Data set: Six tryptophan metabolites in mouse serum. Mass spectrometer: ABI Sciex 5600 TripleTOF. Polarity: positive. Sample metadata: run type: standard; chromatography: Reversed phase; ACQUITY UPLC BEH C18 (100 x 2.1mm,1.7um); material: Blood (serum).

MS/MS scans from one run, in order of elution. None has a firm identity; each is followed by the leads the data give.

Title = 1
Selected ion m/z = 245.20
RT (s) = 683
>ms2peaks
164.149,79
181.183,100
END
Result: Reads as inorganic or metal-containing ion. This scan alone may not settle the call. Estimated probability 0.78.

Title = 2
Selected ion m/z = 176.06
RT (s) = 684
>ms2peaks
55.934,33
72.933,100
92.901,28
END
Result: Reads as inorganic or metal-containing ion. This scan alone may not settle the call. Estimated probability 0.78.

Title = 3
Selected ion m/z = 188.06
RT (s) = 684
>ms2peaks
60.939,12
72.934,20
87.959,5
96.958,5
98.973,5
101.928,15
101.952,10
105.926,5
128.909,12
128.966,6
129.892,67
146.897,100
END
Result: Reads as inorganic or metal-containing ion. Estimated probability 0.80.

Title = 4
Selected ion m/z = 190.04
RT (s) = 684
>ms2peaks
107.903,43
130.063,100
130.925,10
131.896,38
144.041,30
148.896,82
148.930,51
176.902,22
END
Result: Reads as inorganic or metal-containing ion. This scan alone may not settle the call. Estimated probability 0.78.

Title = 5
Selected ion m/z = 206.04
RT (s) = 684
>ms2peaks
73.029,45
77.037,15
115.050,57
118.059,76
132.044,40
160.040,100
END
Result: Reads as inorganic or metal-containing ion. This scan alone may not settle the call. Estimated probability 0.78.

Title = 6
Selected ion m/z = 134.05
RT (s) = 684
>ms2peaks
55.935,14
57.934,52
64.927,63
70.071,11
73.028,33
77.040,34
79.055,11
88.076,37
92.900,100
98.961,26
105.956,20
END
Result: Reads as inorganic or metal-containing ion. Estimated probability 0.80.

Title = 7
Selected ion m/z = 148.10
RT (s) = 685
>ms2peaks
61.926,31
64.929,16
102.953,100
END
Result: Reads as inorganic or metal-containing ion. This scan alone may not settle the call. Estimated probability 0.78.

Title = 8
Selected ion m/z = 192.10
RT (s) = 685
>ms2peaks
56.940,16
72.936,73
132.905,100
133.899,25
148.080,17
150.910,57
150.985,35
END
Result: Reads as inorganic or metal-containing ion. Estimated probability 0.80.

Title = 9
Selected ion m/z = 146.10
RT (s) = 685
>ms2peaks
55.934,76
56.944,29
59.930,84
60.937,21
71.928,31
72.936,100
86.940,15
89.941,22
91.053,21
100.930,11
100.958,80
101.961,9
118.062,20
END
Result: Reads as inorganic or metal-containing ion. Estimated probability 0.80.

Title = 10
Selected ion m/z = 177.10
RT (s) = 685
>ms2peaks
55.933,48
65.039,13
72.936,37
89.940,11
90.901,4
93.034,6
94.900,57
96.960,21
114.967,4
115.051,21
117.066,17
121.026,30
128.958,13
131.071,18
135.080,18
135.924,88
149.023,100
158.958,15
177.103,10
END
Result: No annotation.

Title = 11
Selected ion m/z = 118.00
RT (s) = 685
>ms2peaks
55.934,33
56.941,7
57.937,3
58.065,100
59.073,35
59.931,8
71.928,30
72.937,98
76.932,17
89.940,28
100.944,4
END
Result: Reads as inorganic or metal-containing ion. Estimated probability 0.80.

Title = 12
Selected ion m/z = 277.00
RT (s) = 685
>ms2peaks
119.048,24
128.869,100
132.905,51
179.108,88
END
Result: Reads as inorganic or metal-containing ion. This scan alone may not settle the call. Estimated probability 0.78.

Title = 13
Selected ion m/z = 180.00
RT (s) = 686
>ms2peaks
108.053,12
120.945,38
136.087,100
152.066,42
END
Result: Reads as inorganic or metal-containing ion. This scan alone may not settle the call. Estimated probability 0.78.

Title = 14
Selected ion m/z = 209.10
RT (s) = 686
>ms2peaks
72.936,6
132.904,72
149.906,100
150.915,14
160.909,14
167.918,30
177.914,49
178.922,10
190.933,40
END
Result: Reads as inorganic or metal-containing ion. Estimated probability 0.80. The spectrum may be mixed.

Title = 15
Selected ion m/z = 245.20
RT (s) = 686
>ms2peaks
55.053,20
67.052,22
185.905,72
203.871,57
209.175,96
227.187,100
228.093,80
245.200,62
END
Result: Reads as inorganic or metal-containing ion. This scan alone may not settle the call. Estimated probability 0.78.

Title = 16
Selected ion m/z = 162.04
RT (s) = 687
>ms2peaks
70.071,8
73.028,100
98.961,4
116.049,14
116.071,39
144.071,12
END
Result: Unknown.

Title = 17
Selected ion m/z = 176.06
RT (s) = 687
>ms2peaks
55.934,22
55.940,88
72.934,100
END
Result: Reads as inorganic or metal-containing ion. This scan alone may not settle the call. Estimated probability 0.78.

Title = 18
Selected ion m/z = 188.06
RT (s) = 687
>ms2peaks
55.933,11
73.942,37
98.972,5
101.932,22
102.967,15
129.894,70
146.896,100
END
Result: Reads as inorganic or metal-containing ion. Estimated probability 0.80.

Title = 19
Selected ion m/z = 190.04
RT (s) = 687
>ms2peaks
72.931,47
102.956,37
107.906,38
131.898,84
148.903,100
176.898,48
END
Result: Reads as inorganic or metal-containing ion. This scan alone may not settle the call. Estimated probability 0.78.

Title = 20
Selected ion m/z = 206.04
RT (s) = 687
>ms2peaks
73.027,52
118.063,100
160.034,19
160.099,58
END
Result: Reads as inorganic or metal-containing ion. This scan alone may not settle the call. Estimated probability 0.78. The spectrum may be mixed.

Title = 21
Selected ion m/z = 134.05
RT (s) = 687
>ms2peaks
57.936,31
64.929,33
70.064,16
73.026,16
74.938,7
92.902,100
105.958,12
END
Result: Reads as inorganic or metal-containing ion. Estimated probability 0.80.

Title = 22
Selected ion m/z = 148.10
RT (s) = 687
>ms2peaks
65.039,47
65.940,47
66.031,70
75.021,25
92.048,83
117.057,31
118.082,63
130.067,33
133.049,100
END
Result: Reads as inorganic or metal-containing ion. This scan alone may not settle the call. Estimated probability 0.78.
